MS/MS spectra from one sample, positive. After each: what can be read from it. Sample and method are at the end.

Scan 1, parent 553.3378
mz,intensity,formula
183.156,8,
195.118,7,
200.144,9,C14H18N+
211.149,19,
229.156,100,
230.151,8,
253.089,8,
266.146,11,C8H20N5O5+
275.159,7,
325.191,8,C15H25N4O4+
326.210,61,
327.213,31,
328.193,12,
344.176,10,
362.134,8,
379.141,8,
466.691,7,
553.332,8,C26H45N6O7+ precursor
Annotation: Tentatively CCC(C)C(NC(=O)C(N)CC(N)=O)C(=O)N1CCCC1C(=O)N1CCCC1C(=O)NC(CC(C)C)C(=O)O or a related isomer (C26H44N6O7, [M+H]+). Likely class: Polypeptides. A better scan would help confirm this. Elutes at 156 s.
Ranked candidates for C26H44N6O7 [M+H]+: CCC(C)C(NC(=O)C(N)CC(N)=O)C(=O)N1CCCC1C(=O)N1CCCC1C(=O)NC(CC(C)C)C(=O)O: 0.28; CCC(C)C(NC(=O)C1CCCN1C(=O)C1CCCN1C(=O)C(NC(=O)C(N)CC(N)=O)C(C)CC)C(=O)O (in silico): 0.08; other: 0.64

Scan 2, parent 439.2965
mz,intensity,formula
70.068,9,
86.096,6,C5H12N+
98.062,8,
116.074,2,
126.059,5,
183.150,46,C10H19N2O+
184.152,5,
195.111,2,
211.145,19,C11H19N2O2+
212.158,2,
213.129,2,
229.156,100,
230.160,16,
308.205,2,
324.225,2,
326.210,80,
327.213,9,
328.232,2,
Annotation: Best ion formula, uncertain: C22H39N4O5+. A better scan would help confirm this. Elutes at 149 s.

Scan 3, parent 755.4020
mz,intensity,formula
184.108,18,C8H14N3O2+
195.078,18,C9H11N2O3+
203.070,10,
212.105,93,
229.156,100,
230.162,18,
264.131,8,
309.145,9,
316.150,19,
343.189,7,
439.288,7,
440.252,59,
441.255,25,
482.210,8,
483.232,9,
499.241,10,
510.227,12,
553.329,7,
Annotation: Ion C33H55N8O12+, likely [M+H]+ of C33H54N8O12; structure open. Elutes at 152 s.

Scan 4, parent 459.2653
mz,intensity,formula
70.066,5,C4H8N+
126.060,4,
127.066,2,
153.143,2,
166.087,6,C9H12NO2+
169.136,28,
170.139,3,
195.115,7,C15H15+
197.131,18,C15H17+
198.132,4,
217.133,2,
225.081,2,
263.142,100,
264.141,14,
348.193,3,
360.192,66,C19H26N3O4+ loss of C5H9NO
361.198,11,
362.202,3,
Annotation: Best ion formula, uncertain: C24H35N4O5+. A better scan would help confirm this. Elutes at 149 s.
Ranked candidates for C24H34N4O5 [M+H]+: CC(C)C(N)C(=O)N1CCCC1C(=O)N1CCCC1C(=O)NC(Cc1ccccc1)C(=O)O (in silico): 0.08; CC(C)C(NC(=O)C1CCCN1)C(=O)N1CCCC1C(=O)NC(Cc1ccccc1)C(=O)O (in silico): 0.03; CC(C)C(N)C(=O)N1CCCC1C(=O)NC(Cc1ccccc1)C(=O)N1CCCC1C(=O)O (in silico): 0.03; other: 0.86

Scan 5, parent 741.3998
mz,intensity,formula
155.083,38,C7H11N2O2+
183.150,48,C10H19N2O+
211.145,11,C11H19N2O2+
217.135,19,C13H17N2O+
230.117,100,
240.166,11,C7H22N5O4+
252.139,22,
313.184,10,
337.224,37,
338.227,10,
365.220,36,
399.213,10,
440.251,10,
484.297,40,
497.270,14,
512.290,76,
513.287,21,
741.395,39,C36H53N8O9+ precursor
Annotation: Ion C36H53N8O9+, likely [M+H]+ of C36H52N8O9; structure open. A better scan would help confirm this. Elutes at 162 s.
Ranked candidates for C36H52N8O9 [M+H]+: CCC(C)C(NC(=O)C1CCCN1C(=O)CNC(=O)C1CCCN1C(=O)C(N)Cc1ccccc1)C(=O)N1CCCC1C(=O)NC(CC(N)=O)C(=O)O: 0.45; other: 0.55

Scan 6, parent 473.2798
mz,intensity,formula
70.069,9,
120.081,28,C8H10N+
130.065,8,C9H8N+
143.128,9,C6H15N4+
181.074,9,C12H9N2+
183.153,16,
211.119,8,C9H15N4O2+
217.137,61,
229.158,100,C16H21O+
230.160,41,
245.132,10,C19H17+
247.052,8,
271.094,9,C16H15O4+
289.131,8,C14H17N4O3+
291.129,9,
325.187,9,C15H25N4O4+
382.164,9,
413.198,9,
Annotation: Ion C25H37N4O5+, likely [M+H]+ of C25H36N4O5; structure open. Likely class: Polypeptides. A better scan would help confirm this. Elutes at 168 s.
Ranked candidates for C25H36N4O5 [M+H]+: CCC(C)C(NC(=O)C1CCCN1C(=O)C(Cc1ccccc1)NC(=O)C1CCCN1)C(=O)O (in silico): 0.17; CC(C)CC(NC(=O)C1CCCN1C(=O)C(Cc1ccccc1)NC(=O)C1CCCN1)C(=O)O (in silico): 0.03; other: 0.80

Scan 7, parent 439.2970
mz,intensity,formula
70.067,8,
86.098,13,C5H12N+
98.060,3,
116.073,13,
117.075,2,
126.057,3,
183.151,82,
184.153,7,
211.147,100,C16H19+
212.148,12,
213.149,1,
229.157,37,
230.157,2,
255.174,3,
324.227,5,C17H30N3O3+
326.208,14,
327.214,4,
342.231,1,
Annotation: Ion C22H39N4O5+, likely [M+H]+ of C22H38N4O5; structure open. A better scan would help confirm this. Elutes at 157 s.
Ranked candidates for C22H38N4O5 [M+H]+: CCC(C)C(N)C(=O)N1CCCC1C(=O)NC(CC(C)C)C(=O)N1CCCC1C(=O)O (in silico): 0.06; CC(C)CC(N)C(=O)N1CCCC1C(=O)NC(CC(C)C)C(=O)N1CCCC1C(=O)O (in silico): 0.05; CCC(C)C(NC(=O)C1CCCN1C(=O)C(N)CC(C)C)C(=O)N1CCCC1C(=O)O (in silico): 0.03; other: 0.86

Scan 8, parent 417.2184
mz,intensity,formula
70.066,11,C4H8N+
102.091,5,C5H12NO+
120.080,6,C8H10N+
127.087,40,C6H11N2O+
145.050,9,
155.083,100,C7H11N2O2+
156.089,5,
194.106,5,
202.111,13,
219.106,6,C7H15N4O4+
222.126,5,
237.124,6,C12H17N2O3+
239.101,5,C11H15N2O4+
244.164,18,C11H22N3O3+
246.140,5,
274.163,8,C13H24NO5+
289.119,6,
337.156,5,C20H21N2O3+ loss of CH8N2O2
Annotation: Ion C21H29N4O5+, likely [M+H]+ of C21H28N4O5; structure open. A better scan would help confirm this. Elutes at 144 s.
Ranked candidates for C21H28N4O5 [M+H]+: NCC(=O)N1CCCC1C(=O)NC(Cc1ccccc1)C(=O)N1CCCC1C(=O)O (in silico): 0.10; other: 0.90

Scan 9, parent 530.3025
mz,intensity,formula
70.063,3,
120.081,14,C8H10N+
127.088,16,C6H11N2O+
128.089,3,
155.083,30,C7H11N2O2+
156.081,3,
183.150,6,C10H19N2O+
217.135,12,C13H17N2O+
229.156,100,
230.156,8,C15H20NO+
245.128,5,C14H17N2O2+
274.147,3,
284.144,4,
286.177,16,
302.152,6,C16H20N3O3+
376.219,3,
383.232,13,
384.229,3,
Annotation: Tentatively CCC(C)C(NC(=O)C1CCCN1C(=O)CNC(=O)C1CCCN1C(=O)C(N)Cc1ccccc1)C(=O)O or a related isomer (C27H39N5O6, [M+H]+). Likely class: Polypeptides. Elutes at 166 s.
Ranked candidates for C27H39N5O6 [M+H]+: CCC(C)C(NC(=O)C1CCCN1C(=O)CNC(=O)C1CCCN1C(=O)C(N)Cc1ccccc1)C(=O)O: 0.36; CC(C)CC(NC(=O)C1CCCN1C(=O)CNC(=O)C1CCCN1C(=O)C(N)Cc1ccccc1)C(=O)O (in silico): 0.08; CCC(C)C(NC(=O)C1CCCN1C(=O)C(Cc1ccccc1)NC(=O)C1CCCN1C(=O)CN)C(=O)O: 0.04; other: 0.52

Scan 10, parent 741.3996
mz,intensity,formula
155.081,24,C7H11N2O2+
183.153,34,
188.146,18,
217.132,44,
229.157,21,
230.115,100,
240.175,22,C17H22N+
252.145,18,
285.186,23,
302.149,26,
337.225,77,
365.220,44,
434.285,20,
484.292,30,
512.282,77,
513.282,25,
594.322,25,
741.395,63,C36H53N8O9+ precursor
Annotation: Ion C36H53N8O9+, likely [M+H]+ of C36H52N8O9; structure open. A better scan would help confirm this. Elutes at 158 s.
Ranked candidates for C36H52N8O9 [M+H]+: CCC(C)C(NC(=O)C1CCCN1C(=O)CNC(=O)C1CCCN1C(=O)C(N)Cc1ccccc1)C(=O)N1CCCC1C(=O)NC(CC(N)=O)C(=O)O: 0.28; other: 0.72

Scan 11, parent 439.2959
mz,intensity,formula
70.069,10,
86.092,8,
116.073,7,
156.074,7,
183.150,50,C10H19N2O+
184.149,8,
211.144,68,C11H19N2O2+
212.148,8,
213.124,13,C10H17N2O3+
229.156,100,
230.156,8,C15H20NO+
239.092,6,
254.206,6,
260.155,5,
324.226,7,C17H30N3O3+
326.209,74,
342.147,14,
424.245,7,
Annotation: Ion C22H39N4O5+, likely [M+H]+ of C22H38N4O5; structure open. Likely class: Polypeptides. A better scan would help confirm this. Elutes at 145 s.
Ranked candidates for C22H38N4O5 [M+H]+: CCC(C)C(N)C(=O)N1CCCC1C(=O)NC(CC(C)C)C(=O)N1CCCC1C(=O)O (in silico): 0.06; CC(C)CC(N)C(=O)N1CCCC1C(=O)NC(CC(C)C)C(=O)N1CCCC1C(=O)O (in silico): 0.05; CCC(C)C(NC(=O)C1CCCN1C(=O)C(N)CC(C)C)C(=O)N1CCCC1C(=O)O (in silico): 0.03; other: 0.86

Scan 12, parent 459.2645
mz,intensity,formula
70.069,6,
98.061,8,C5H8NO+
166.086,7,C9H12NO2+
167.116,6,C9H15N2O+
169.134,38,C9H17N2O+
195.111,12,
197.133,20,C15H17+
198.132,5,
226.154,5,C11H20N3O2+
251.137,6,
263.140,89,
264.140,19,C18H18NO+
328.193,6,
360.192,100,C19H26N3O4+ loss of C5H9NO
361.196,18,
362.188,6,C22H24N3O2+ loss of C2H11NO3
364.214,18,
385.160,6,
Annotation: Best ion formula, uncertain: C24H35N4O5+. A better scan would help confirm this. Elutes at 158 s.

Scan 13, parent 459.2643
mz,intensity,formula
70.067,8,C4H8N+
98.061,7,C5H8NO+
100.073,3,
126.060,7,
166.085,4,
169.134,35,C9H17N2O+
195.114,5,C10H15N2O2+
197.126,28,
198.133,3,
217.130,5,C8H17N4O3+
245.122,3,
263.140,100,C14H19N2O3+
264.146,9,
265.142,3,
360.193,67,C19H26N3O4+ loss of C5H9NO
361.192,11,C23H25N2O2+ loss of CH10N2O3
362.187,3,
364.228,6,
Annotation: Best ion formula, uncertain: C24H35N4O5+. A better scan would help confirm this. Elutes at 155 s.
Ranked candidates for C24H34N4O5 [M+H]+: CC(C)C(N)C(=O)N1CCCC1C(=O)N1CCCC1C(=O)NC(Cc1ccccc1)C(=O)O (in silico): 0.08; CC(C)C(NC(=O)C1CCCN1)C(=O)N1CCCC1C(=O)NC(Cc1ccccc1)C(=O)O (in silico): 0.03; other: 0.89

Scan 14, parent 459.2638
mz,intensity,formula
157.095,7,
169.133,16,C9H17N2O+
170.137,10,
180.123,7,C7H18NO4+
183.152,15,
195.111,11,
197.131,24,
198.114,10,C10H16NO3+
215.156,9,C14H19N2+
217.134,10,C13H17N2O+
229.156,14,
246.141,10,
263.141,100,
264.146,21,
303.103,9,
328.147,8,C21H18N3O+
360.190,74,C19H26N3O4+ loss of C5H9NO
361.203,12,
Annotation: Best ion formula, uncertain: C24H35N4O5+. A better scan would help confirm this. Elutes at 146 s.
Ranked candidates for C24H34N4O5 [M+H]+: CC(C)C(N)C(=O)N1CCCC1C(=O)N1CCCC1C(=O)NC(Cc1ccccc1)C(=O)O (in silico): 0.06; CC(C)C(NC(=O)C1CCCN1)C(=O)N1CCCC1C(=O)NC(Cc1ccccc1)C(=O)O (in silico): 0.04; other: 0.90

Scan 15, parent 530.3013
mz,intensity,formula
70.069,6,
127.089,20,
155.083,13,C7H11N2O2+
201.095,5,
217.130,5,C8H17N4O3+
229.154,100,C11H21N2O3+
230.158,15,
233.091,5,C12H13N2O3+
245.132,5,C19H17+
284.140,11,C16H18N3O2+
288.232,5,C19H30NO+
302.138,6,
368.983,5,
401.159,5,
414.676,5,
438.169,7,
443.187,6,
446.965,7,
Annotation: Tentatively CCC(C)C(NC(=O)C1CCCN1C(=O)CNC(=O)C1CCCN1C(=O)C(N)Cc1ccccc1)C(=O)O or a related isomer (C27H39N5O6, [M+H]+). Likely class: Polypeptides. A better scan would help confirm this. Elutes at 176 s.
Ranked candidates for C27H39N5O6 [M+H]+: CCC(C)C(NC(=O)C1CCCN1C(=O)CNC(=O)C1CCCN1C(=O)C(N)Cc1ccccc1)C(=O)O: 0.29; CC(C)CC(NC(=O)C1CCCN1C(=O)CNC(=O)C1CCCN1C(=O)C(N)Cc1ccccc1)C(=O)O (in silico): 0.07; CCC(C)C(NC(=O)C1CCCN1C(=O)C(Cc1ccccc1)NC(=O)C1CCCN1C(=O)CN)C(=O)O: 0.03; other: 0.61

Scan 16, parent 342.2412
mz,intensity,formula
72.083,8,
86.097,8,C5H12N+
117.068,7,
123.116,8,C9H15+
171.069,7,
177.099,6,
183.149,11,C10H19N2O+
185.162,8,
199.120,6,
215.162,8,
229.157,100,
230.165,18,C14H20N3+
231.167,7,
245.088,8,
258.062,7,
335.170,8,
337.086,8,
338.082,7,
Annotation: Tentatively diprotin A, CCC(C)C(N)C(=O)N1CCCC1C(=O)NC(C(=O)O)C(C)CC or a related isomer (C17H31N3O4, [M+H]+). A better scan would help confirm this. Elutes at 146 s.
Ranked candidates for C17H31N3O4 [M+H]+: diprotin A, CCC(C)C(N)C(=O)N1CCCC1C(=O)NC(C(=O)O)C(C)CC: 0.17; Leu-Pro-Ile, CCC(C)C(NC(=O)C1CCCN1C(=O)C(N)CC(C)C)C(=O)O: 0.03; Ile-Pro-Leu, CCC(C)C(N)C(=O)N1CCCC1C(=O)NC(CC(C)C)C(=O)O: 0.03; other: 0.77

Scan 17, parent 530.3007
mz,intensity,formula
120.084,19,
127.088,28,C6H11N2O+
155.083,39,
183.148,8,
217.132,20,
229.156,100,
255.111,6,
270.146,7,
284.139,8,
286.173,16,
302.150,10,C16H20N3O3+
329.685,6,
337.227,9,
360.220,7,
370.209,7,
371.204,7,
383.233,21,C23H31N2O3+
530.303,9,C27H40N5O6+ precursor
Annotation: Tentatively CCC(C)C(NC(=O)C1CCCN1C(=O)CNC(=O)C1CCCN1C(=O)C(N)Cc1ccccc1)C(=O)O or a related isomer (C27H39N5O6, [M+H]+). Likely class: Polypeptides. Elutes at 156 s.
Ranked candidates for C27H39N5O6 [M+H]+: CCC(C)C(NC(=O)C1CCCN1C(=O)CNC(=O)C1CCCN1C(=O)C(N)Cc1ccccc1)C(=O)O: 0.36; CC(C)CC(NC(=O)C1CCCN1C(=O)CNC(=O)C1CCCN1C(=O)C(N)Cc1ccccc1)C(=O)O (in silico): 0.08; CCC(C)C(NC(=O)C1CCCN1C(=O)C(Cc1ccccc1)NC(=O)C1CCCN1C(=O)CN)C(=O)O: 0.04; other: 0.52

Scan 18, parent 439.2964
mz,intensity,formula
70.066,8,C4H8N+
86.097,14,C5H12N+
98.060,5,C5H8NO+
116.073,16,
117.075,3,
183.150,100,C10H19N2O+
184.151,12,
199.183,2,
211.146,98,
212.147,10,
213.154,2,
229.156,31,
230.156,4,C15H20NO+
324.230,7,C17H30N3O3+
325.224,3,
326.210,17,
327.216,5,
439.293,2,C22H39N4O5+ precursor
Annotation: Ion C22H39N4O5+, likely [M+H]+ of C22H38N4O5; structure open. A better scan would help confirm this. Elutes at 160 s.
Ranked candidates for C22H38N4O5 [M+H]+: CCC(C)C(N)C(=O)N1CCCC1C(=O)NC(CC(C)C)C(=O)N1CCCC1C(=O)O (in silico): 0.06; CC(C)CC(N)C(=O)N1CCCC1C(=O)NC(CC(C)C)C(=O)N1CCCC1C(=O)O (in silico): 0.05; CCC(C)C(NC(=O)C1CCCN1C(=O)C(N)CC(C)C)C(=O)N1CCCC1C(=O)O (in silico): 0.03; other: 0.86

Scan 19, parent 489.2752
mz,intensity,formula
70.067,19,C4H8N+
86.098,22,C5H12N+
116.072,16,C5H10NO2+
136.078,78,
183.150,60,C10H19N2O+
211.146,85,
212.147,9,
217.138,10,
233.130,100,C13H17N2O2+
234.133,13,
245.133,13,C19H17+
261.125,77,
262.126,9,
263.138,16,C14H19N2O3+
279.137,46,
280.137,8,
374.207,15,C20H28N3O4+
376.184,19,C19H26N3O5+
Annotation: Tentatively CC(C)CC(N)C(=O)N1CCCC1C(=O)NC(Cc1ccc(O)cc1)C(=O)N1CCCC1C(=O)O or a related isomer (C25H36N4O6, [M+H]+). Likely class: Polypeptides. A better scan would help confirm this. Elutes at 147 s.
Ranked candidates for C25H36N4O6 [M+H]+: CC(C)CC(N)C(=O)N1CCCC1C(=O)NC(Cc1ccc(O)cc1)C(=O)N1CCCC1C(=O)O: 0.27; CCC(C)C(N)C(=O)N1CCCC1C(=O)NC(Cc1ccc(O)cc1)C(=O)N1CCCC1C(=O)O (in silico): 0.04; other: 0.69

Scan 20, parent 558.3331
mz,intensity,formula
70.065,7,C4H8N+
72.083,6,
167.111,3,
169.135,4,
171.152,5,
195.116,8,C15H15+
199.143,5,C10H19N2O2+
200.150,3,
202.126,3,
213.128,3,
217.125,4,
229.156,3,
263.140,100,
264.145,13,
318.110,2,
360.193,98,C19H26N3O4+
361.197,20,
362.200,4,
Annotation: Likely CC(C)C(N)C(=O)NC(C(=O)N1CCCC1C(=O)N1CCCC1C(=O)NC(Cc1ccccc1)C(=O)O)C(C)C or a close isomer (C29H43N5O6, [M+H]+). Elutes at 164 s.
Ranked candidates for C29H43N5O6 [M+H]+: CC(C)C(N)C(=O)NC(C(=O)N1CCCC1C(=O)N1CCCC1C(=O)NC(Cc1ccccc1)C(=O)O)C(C)C: 0.77; other: 0.23

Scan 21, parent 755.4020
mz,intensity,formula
86.098,4,
167.083,5,C8H11N2O2+
184.109,13,
195.081,6,C14H11O+
203.067,6,
212.104,89,
213.107,7,
229.157,100,
230.158,18,
309.148,10,
316.152,7,
326.174,5,
343.197,10,
413.203,10,
440.251,82,
441.254,16,
510.215,4,
527.245,9,
Annotation: Ion C33H55N8O12+, likely [M+H]+ of C33H54N8O12; structure open. Elutes at 153 s.

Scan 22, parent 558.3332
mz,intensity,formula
70.067,3,
120.080,3,
143.112,4,
171.150,17,C9H19N2O+
195.116,4,
199.085,3,
211.144,4,
213.122,3,
244.129,3,
246.140,3,
263.141,85,
264.144,14,
360.193,100,C19H26N3O4+
361.194,23,
362.202,5,C14H28N5O6+
379.699,3,
385.084,3,
421.727,3,
Annotation: Likely CC(C)C(N)C(=O)NC(C(=O)N1CCCC1C(=O)N1CCCC1C(=O)NC(Cc1ccccc1)C(=O)O)C(C)C or a close isomer (C29H43N5O6, [M+H]+). Likely class: Polypeptides. Elutes at 166 s.
Ranked candidates for C29H43N5O6 [M+H]+: CC(C)C(N)C(=O)NC(C(=O)N1CCCC1C(=O)N1CCCC1C(=O)NC(Cc1ccccc1)C(=O)O)C(C)C: 0.76; other: 0.24

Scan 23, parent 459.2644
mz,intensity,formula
70.070,7,
98.063,12,
156.106,3,
166.088,6,C9H12NO2+
167.108,3,
169.135,24,C9H17N2O+
170.139,12,
183.142,3,
189.121,3,
195.117,6,C15H15+
197.129,22,C10H17N2O2+
251.055,4,
263.139,100,C14H19N2O3+
264.144,10,
286.104,3,
360.194,55,C19H26N3O4+ loss of C5H9NO
361.195,11,
364.224,5,C19H30N3O4+ loss of C5H5NO
Annotation: Best ion formula, uncertain: C24H35N4O5+. A better scan would help confirm this. Elutes at 160 s.

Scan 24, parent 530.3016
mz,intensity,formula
70.067,7,
120.081,23,C8H10N+
127.087,15,C6H11N2O+
155.082,32,C7H11N2O2+
156.082,4,C11H10N+
217.136,17,C13H17N2O+
229.157,100,
230.162,14,
245.127,9,
252.137,6,
256.140,4,C10H18N5O3+
284.133,9,C11H18N5O4+
286.176,21,C13H24N3O4+
337.222,5,C17H29N4O3+
352.232,4,C17H30N5O3+
383.229,12,
393.214,5,
530.295,5,C27H40N5O6+ precursor
Annotation: Tentatively CCC(C)C(NC(=O)C1CCCN1C(=O)CNC(=O)C1CCCN1C(=O)C(N)Cc1ccccc1)C(=O)O or a related isomer (C27H39N5O6, [M+H]+). Likely class: Polypeptides. Elutes at 158 s.
Ranked candidates for C27H39N5O6 [M+H]+: CCC(C)C(NC(=O)C1CCCN1C(=O)CNC(=O)C1CCCN1C(=O)C(N)Cc1ccccc1)C(=O)O: 0.36; CC(C)CC(NC(=O)C1CCCN1C(=O)CNC(=O)C1CCCN1C(=O)C(N)Cc1ccccc1)C(=O)O (in silico): 0.08; CCC(C)C(NC(=O)C1CCCN1C(=O)C(Cc1ccccc1)NC(=O)C1CCCN1C(=O)CN)C(=O)O: 0.04; other: 0.52

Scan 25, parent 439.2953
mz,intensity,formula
70.066,11,C4H8N+
116.070,11,C5H10NO2+
169.025,8,C6H5N2O4+
183.152,61,
194.123,8,
195.119,8,
205.091,8,C6H13N4O4+
211.143,64,C11H19N2O2+
212.124,9,C6H18N3O5+
213.122,11,C10H17N2O3+
217.111,10,
225.157,8,
229.159,100,C16H21O+
230.161,12,
235.117,8,
306.167,9,C17H24NO4+
326.211,55,
327.217,16,
Annotation: Ion C22H39N4O5+, likely [M+H]+ of C22H38N4O5; structure open. A better scan would help confirm this. Elutes at 143 s.
Ranked candidates for C22H38N4O5 [M+H]+: CCC(C)C(N)C(=O)N1CCCC1C(=O)NC(CC(C)C)C(=O)N1CCCC1C(=O)O (in silico): 0.06; CC(C)CC(N)C(=O)N1CCCC1C(=O)NC(CC(C)C)C(=O)N1CCCC1C(=O)O (in silico): 0.05; CCC(C)C(NC(=O)C1CCCN1C(=O)C(N)CC(C)C)C(=O)N1CCCC1C(=O)O (in silico): 0.03; other: 0.86

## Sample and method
Organism or sample type: Pseudomonas aeruginosa
Instrument: microTOF LC
Study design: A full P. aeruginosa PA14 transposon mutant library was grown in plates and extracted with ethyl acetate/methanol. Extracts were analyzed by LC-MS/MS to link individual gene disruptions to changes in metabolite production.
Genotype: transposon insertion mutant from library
Extract: ethyl acetate/methanol
Strain: PA14
Dataset: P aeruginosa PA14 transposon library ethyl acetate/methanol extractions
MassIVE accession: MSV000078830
